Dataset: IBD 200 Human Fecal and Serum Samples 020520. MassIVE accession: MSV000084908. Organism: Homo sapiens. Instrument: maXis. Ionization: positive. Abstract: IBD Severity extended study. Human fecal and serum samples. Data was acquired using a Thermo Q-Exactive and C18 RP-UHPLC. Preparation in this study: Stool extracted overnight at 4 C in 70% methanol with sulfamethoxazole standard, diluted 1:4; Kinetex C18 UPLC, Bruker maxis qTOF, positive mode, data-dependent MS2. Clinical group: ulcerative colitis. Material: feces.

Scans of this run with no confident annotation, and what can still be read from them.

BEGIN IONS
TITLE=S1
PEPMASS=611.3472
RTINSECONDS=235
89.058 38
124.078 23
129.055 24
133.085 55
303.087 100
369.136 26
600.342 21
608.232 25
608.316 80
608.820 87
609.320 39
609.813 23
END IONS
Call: Best ion formula, uncertain: C33H47N4O7+. This scan alone may not settle the call.

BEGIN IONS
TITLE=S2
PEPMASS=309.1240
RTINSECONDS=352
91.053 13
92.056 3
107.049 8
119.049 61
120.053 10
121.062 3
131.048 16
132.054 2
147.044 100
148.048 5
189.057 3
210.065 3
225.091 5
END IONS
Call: Best ion formula, uncertain: C18H17N2O3+.
Fragment ions: 225.091: C15H13O2+ (loss of C3H4N2O); 147.044: C9H7O2+ (loss of C9H10N2O); 131.048: C9H7O+ (loss of C9H10N2O2); 119.049: C8H7O+ (loss of C10H10N2O2); 107.049: C7H7O+; 91.053: C7H7+

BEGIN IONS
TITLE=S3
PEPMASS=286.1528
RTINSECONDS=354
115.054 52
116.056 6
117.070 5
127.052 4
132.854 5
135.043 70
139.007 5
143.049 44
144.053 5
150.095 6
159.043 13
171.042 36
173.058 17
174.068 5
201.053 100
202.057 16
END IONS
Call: Best ion formula, uncertain: C16H20N3O2+.
Fragment ions: 159.043: C10H7O2+ (loss of C6H13N3); 143.049: C10H7O+ (loss of C6H13N3O); 135.043: C8H7O2+ (loss of C8H13N3); 127.052: C5H7N2O2+ (loss of C11H13N); 117.070: C9H9+ (loss of C7H11N3O2); 115.054: C9H7+ (loss of C7H13N3O2)
